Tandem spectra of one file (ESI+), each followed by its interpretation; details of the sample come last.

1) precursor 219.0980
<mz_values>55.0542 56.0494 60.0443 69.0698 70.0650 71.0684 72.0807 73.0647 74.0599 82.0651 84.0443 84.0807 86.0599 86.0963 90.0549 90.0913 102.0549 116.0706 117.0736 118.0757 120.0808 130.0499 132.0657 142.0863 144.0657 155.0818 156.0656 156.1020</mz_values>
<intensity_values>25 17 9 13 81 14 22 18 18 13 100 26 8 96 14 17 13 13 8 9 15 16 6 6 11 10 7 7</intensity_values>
<ann>"C4H7+" "C3H6N+" "C2H6NO+" "C5H9+" "C4H8N+" "" "C4H10N+" "C4H9O+" "C3H8NO+" "C5H8N+" "C4H6NO+" "C5H10N+" "C4H8NO+" "C5H12N+" "C3H8NO2+" "C4H12NO+" "C4H8NO2+" "C5H10NO2+" "" "" "" "C5H8NO3+ loss of C3H7NO2" "C5H10NO3+ loss of C3H5NO2" "C7H12NO2+ loss of CH3NO3" "C6H10NO3+ loss of C2H5NO2" "C7H11N2O2+ loss of CH2O2 + H2O" "C7H10NO3+ loss of CH5NO2" ""</ann>
Likely formula C8H14N2O5 ([M+H]+, ion C8H15N2O5+). Class: Carboxylic acids and derivatives. RT = 1.1 min.
Candidates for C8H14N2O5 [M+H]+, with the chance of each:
- CC(NC(=O)CCC(N)C(=O)O)C(=O)O, p=8%
- N-lactoylglutamine, CC(O)C(=O)NC(CCC(N)=O)C(=O)O, p=4%
- gamma-glutamyl-beta-alanine, NC(CCC(=O)NCCC(=O)O)C(=O)O, p=4%
- something else, p=84%

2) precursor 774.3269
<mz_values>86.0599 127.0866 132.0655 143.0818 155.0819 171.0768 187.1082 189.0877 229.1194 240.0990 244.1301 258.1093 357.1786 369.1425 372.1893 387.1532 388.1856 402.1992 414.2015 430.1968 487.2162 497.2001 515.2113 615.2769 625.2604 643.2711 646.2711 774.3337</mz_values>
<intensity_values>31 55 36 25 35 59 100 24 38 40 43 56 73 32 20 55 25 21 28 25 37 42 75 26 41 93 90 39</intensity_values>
Small ions: 171.0768 C7H11N2O3+, 155.0819 C7H11N2O2+, 143.0818 C6H11N2O2+, 132.0655 C5H10NO3+, 127.0866 C6H11N2O+, 86.0599 C4H8NO+. No formula scored well. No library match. RT = 1.1 min

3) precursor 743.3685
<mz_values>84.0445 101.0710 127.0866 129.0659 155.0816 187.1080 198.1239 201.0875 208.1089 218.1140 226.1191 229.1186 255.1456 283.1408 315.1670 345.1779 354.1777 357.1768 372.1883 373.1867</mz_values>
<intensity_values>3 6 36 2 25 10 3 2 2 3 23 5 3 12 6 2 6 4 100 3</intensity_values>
<ann>"" "C4H9N2O+" "C6H11N2O+" "" "C7H11N2O2+" "C8H15N2O3+" "" "" "" "" "C10H16N3O3+" "C10H17N2O4+" "" "" "" "" "" "" "" ""</ann>
Best ion formula, uncertain: C30H51N10O12+. This ion alone may not settle the call. RT = 1.2 min

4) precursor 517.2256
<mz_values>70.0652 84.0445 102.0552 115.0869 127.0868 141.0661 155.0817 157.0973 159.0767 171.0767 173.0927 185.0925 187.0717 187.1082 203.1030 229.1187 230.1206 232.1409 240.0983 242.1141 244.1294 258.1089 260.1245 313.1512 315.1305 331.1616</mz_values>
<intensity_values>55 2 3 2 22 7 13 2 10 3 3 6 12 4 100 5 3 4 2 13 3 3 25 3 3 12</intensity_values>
Small ions: 159.0767 C6H11N2O3+, 155.0817 C7H11N2O2+, 141.0661 C6H9N2O2+, 127.0868 C6H11N2O+, 70.0652 C4H8N+. Commonly read as 70.0652 (proline immonium), though other structures fit. No formula scored well. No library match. RT = 1.1 min

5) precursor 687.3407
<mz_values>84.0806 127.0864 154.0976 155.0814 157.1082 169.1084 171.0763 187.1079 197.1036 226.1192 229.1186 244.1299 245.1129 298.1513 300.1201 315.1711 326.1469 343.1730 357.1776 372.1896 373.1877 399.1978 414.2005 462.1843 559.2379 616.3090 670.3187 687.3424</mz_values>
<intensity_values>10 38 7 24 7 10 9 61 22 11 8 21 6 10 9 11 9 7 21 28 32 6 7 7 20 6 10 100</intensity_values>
Small ions: 171.0763 C7H11N2O3+, 169.1084 C7H13N4O+, 157.1082 C6H13N4O+, 155.0814 C7H11N2O2+, 154.0976 C7H12N3O+, 127.0864 C6H11N2O+, 84.0806 C5H10N+. Commonly read as 84.0806 (lysine or pipecolate immonium), though other structures fit. No formula scored well. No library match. RT = 1.1 min

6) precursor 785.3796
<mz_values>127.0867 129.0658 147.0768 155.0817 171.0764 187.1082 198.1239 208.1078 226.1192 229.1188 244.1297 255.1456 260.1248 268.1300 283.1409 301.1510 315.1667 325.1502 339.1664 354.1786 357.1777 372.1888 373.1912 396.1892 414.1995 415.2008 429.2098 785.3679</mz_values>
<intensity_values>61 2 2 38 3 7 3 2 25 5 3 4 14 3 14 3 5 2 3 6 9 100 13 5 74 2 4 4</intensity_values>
Small ions: 155.0817 C7H11N2O2+, 127.0867 C6H11N2O+. No formula scored well. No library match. RT = 1.2 min

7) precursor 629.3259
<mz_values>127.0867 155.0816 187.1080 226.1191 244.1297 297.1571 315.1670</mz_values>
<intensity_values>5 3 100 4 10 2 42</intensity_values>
<ann>"C6H11N2O+" "" "C8H15N2O3+" "" "" "" ""</ann>
Likely formula C13H22N4O5 ([2M+H]+, ion C26H45N8O10+). This ion alone may not settle the call. RT = 1.2 min

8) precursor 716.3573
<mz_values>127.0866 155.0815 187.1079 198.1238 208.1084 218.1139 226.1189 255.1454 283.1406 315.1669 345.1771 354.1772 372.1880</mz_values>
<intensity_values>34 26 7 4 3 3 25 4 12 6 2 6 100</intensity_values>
Small ions: 155.0815 C7H11N2O2+, 127.0866 C6H11N2O+. Formula candidates: C28H54N5O16+ (100% of fragment height). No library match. RT = 1.2 min

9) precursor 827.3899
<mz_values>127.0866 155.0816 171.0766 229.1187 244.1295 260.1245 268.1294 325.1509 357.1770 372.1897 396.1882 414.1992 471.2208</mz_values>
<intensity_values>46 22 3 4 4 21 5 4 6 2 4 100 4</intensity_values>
<ann>"C6H11N2O+" "C7H11N2O2+" "" "" "" "" "C12H18N3O4+" "" "" "" "" "" ""</ann>
Likely formula C17H27N5O7 ([2M+H]+, ion C34H55N10O14+). Class: Polypeptides. This ion alone may not settle the call. RT = 1.2 min

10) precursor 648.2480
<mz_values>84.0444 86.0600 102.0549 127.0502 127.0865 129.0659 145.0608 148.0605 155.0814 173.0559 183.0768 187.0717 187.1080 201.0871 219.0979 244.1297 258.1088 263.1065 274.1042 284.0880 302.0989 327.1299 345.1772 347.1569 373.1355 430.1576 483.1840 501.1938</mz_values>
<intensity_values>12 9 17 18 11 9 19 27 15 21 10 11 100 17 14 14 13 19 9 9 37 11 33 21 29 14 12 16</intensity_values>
Small ions: 173.0559 C6H9N2O4+, 155.0814 C7H11N2O2+, 148.0605 C5H10NO4+, 145.0608 C5H9N2O3+, 129.0659 C5H9N2O2+, 127.0865 C6H11N2O+, 127.0502 C5H7N2O2+, 102.0549 C4H8NO2+, 86.0600 C4H8NO+, 84.0444 C4H6NO+. No formula scored well. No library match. RT = 1.1 min

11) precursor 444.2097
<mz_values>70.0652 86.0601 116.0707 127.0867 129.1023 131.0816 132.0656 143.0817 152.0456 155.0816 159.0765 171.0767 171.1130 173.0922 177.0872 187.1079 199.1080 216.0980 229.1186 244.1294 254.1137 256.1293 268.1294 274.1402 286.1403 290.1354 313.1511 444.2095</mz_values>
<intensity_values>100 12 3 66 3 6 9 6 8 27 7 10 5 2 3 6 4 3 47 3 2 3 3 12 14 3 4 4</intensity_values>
<ann>"C4H8N+" "C4H8NO+" "" "C6H11N2O+" "" "C5H11N2O2+" "C5H10NO3+" "C6H11N2O2+" "C6H6N3O2+" "C7H11N2O2+" "C6H11N2O3+" "C7H11N2O3+" "C8H15N2O2+" "" "" "C8H15N2O3+" "C9H15N2O3+" "" "C10H17N2O4+" "" "" "" "" "C11H20N3O5+" "C12H20N3O5+" "" "C13H21N4O5+" "C18H30N5O8+ precursor"</ann>
Likely formula C18H29N5O8 ([M+H]+, ion C18H30N5O8+). RT = 1.2 min

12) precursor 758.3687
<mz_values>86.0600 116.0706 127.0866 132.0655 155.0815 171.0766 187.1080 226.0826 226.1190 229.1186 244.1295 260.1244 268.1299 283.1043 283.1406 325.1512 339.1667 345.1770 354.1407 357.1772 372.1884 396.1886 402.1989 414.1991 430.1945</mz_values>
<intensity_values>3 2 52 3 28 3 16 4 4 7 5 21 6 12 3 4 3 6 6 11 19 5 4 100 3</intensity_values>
Small ions: 155.0815 C7H11N2O2+, 127.0866 C6H11N2O+. Formula candidates: C33H57N3NaO15+ (100% of fragment height). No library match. RT = 1.2 min

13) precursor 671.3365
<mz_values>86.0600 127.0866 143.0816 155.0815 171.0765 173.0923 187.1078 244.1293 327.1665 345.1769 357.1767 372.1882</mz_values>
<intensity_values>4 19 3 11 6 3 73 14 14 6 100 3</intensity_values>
Small ions: 171.0765 C7H11N2O3+, 155.0815 C7H11N2O2+, 127.0866 C6H11N2O+. No formula scored well. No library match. RT = 1.2 min

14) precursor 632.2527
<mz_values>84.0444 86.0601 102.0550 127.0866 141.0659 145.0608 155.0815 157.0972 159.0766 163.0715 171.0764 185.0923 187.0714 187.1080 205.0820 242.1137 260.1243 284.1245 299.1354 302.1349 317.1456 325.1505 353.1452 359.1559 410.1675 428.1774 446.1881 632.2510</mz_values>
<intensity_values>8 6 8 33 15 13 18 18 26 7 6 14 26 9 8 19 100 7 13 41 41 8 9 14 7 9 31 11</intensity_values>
Small ions: 171.0764 C7H11N2O3+, 159.0766 C6H11N2O3+, 157.0972 C7H13N2O2+, 155.0815 C7H11N2O2+, 145.0608 C5H9N2O3+, 141.0659 C6H9N2O2+, 127.0866 C6H11N2O+, 102.0550 C4H8NO2+, 86.0601 C4H8NO+, 84.0444 C4H6NO+. Formula candidates: C34H39N3O7P+ (100% of fragment height). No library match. RT = 1.2 min

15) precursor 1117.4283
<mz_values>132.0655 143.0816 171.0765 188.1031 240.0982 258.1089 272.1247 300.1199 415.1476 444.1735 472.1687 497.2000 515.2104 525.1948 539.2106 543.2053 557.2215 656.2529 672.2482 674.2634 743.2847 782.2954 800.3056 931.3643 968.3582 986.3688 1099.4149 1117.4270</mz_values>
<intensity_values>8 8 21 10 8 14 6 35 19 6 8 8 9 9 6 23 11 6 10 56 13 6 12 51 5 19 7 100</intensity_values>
Precursor loses H2O to 1099.4149. Small ions: 171.0765 C7H11N2O3+, 143.0816 C6H11N2O2+, 132.0655 C5H10NO3+. No formula scored well. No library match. RT = 1.2 min

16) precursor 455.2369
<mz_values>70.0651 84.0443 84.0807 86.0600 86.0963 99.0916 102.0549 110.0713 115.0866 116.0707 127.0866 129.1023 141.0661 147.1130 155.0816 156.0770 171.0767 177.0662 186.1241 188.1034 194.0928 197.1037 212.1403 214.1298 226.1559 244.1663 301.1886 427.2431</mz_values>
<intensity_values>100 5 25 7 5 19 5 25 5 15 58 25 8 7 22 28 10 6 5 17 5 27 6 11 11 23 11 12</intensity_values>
Small ions: 171.0767 C7H11N2O3+, 156.0770 C6H10N3O2+, 155.0816 C7H11N2O2+, 147.1130 C6H15N2O2+, 141.0661 C6H9N2O2+, 129.1023 C6H13N2O+, 127.0866 C6H11N2O+, 116.0707 C5H10NO2+, 115.0866 C5H11N2O+, 110.0713 C5H8N3+, 99.0916 C5H11N2+, 86.0600 C4H8NO+, 84.0807 C5H10N+, 70.0651 C4H8N+. Commonly read as 110.0713 (histidine immonium), 84.0807 (lysine or pipecolate immonium), 70.0651 (proline immonium), though other structures fit. Formula candidates: C18H31N8O6+ (100% of fragment height). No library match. RT = 1.1 min

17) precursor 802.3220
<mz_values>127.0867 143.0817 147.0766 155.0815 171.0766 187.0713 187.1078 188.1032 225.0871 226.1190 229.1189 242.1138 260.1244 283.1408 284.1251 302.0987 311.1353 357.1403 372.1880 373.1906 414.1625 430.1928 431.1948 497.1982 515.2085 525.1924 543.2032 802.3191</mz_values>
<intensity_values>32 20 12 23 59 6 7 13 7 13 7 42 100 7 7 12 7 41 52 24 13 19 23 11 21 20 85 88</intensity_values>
Small ions: 171.0766 C7H11N2O3+, 155.0815 C7H11N2O2+, 147.0766 C5H11N2O3+, 143.0817 C6H11N2O2+, 127.0867 C6H11N2O+. No formula scored well. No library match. RT = 1.2 min

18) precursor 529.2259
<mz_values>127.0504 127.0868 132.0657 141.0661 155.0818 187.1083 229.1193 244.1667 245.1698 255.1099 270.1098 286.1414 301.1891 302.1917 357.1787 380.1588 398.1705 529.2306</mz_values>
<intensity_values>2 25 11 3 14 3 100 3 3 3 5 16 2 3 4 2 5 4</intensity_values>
Small ions: 155.0818 C7H11N2O2+, 132.0657 C5H10NO3+, 127.0868 C6H11N2O+. Formula candidates: C21H33N6O10+ (93% of fragment height). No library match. RT = 1.2 min

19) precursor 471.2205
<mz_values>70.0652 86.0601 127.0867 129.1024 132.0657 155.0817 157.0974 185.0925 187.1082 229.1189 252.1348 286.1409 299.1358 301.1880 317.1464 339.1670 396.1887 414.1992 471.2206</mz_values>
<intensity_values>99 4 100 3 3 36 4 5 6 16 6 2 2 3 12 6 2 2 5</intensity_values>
<ann>"C4H8N+" "" "C6H11N2O+" "" "" "C7H11N2O2+" "" "C8H13N2O3+" "C8H15N2O3+" "" "C12H18N3O3+" "" "" "" "C12H21N4O6+" "C15H23N4O5+" "" "" "C19H31N6O8+ precursor"</ann>
Likely formula C19H30N6O8 ([M+H]+, ion C19H31N6O8+). RT = 1.1 min.
Candidates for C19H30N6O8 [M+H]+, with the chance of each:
- Antiarrhythmic peptide, CC(NC(=O)CNC(=O)C1CC(O)CN1C(=O)C1CCCN1C(=O)CN)C(=O)NCC(=O)O, p=38%
- NCC(=O)N1CCCC1C(=O)N1CCCC1C(=O)NC(CC(N)=O)C(=O)NC(CO)C(=O)O (in silico), p=3%
- something else, p=59%

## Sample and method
Organism or sample type: Burkholderia
Mass spectrometer: Orbitrap ID-X
Study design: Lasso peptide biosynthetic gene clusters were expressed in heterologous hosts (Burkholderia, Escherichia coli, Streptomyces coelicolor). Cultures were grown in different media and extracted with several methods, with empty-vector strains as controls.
Extract: methanol pellet extraction
Method: Orbitrap ID-X LC-MS/MS
Medium: 2S4G
Title: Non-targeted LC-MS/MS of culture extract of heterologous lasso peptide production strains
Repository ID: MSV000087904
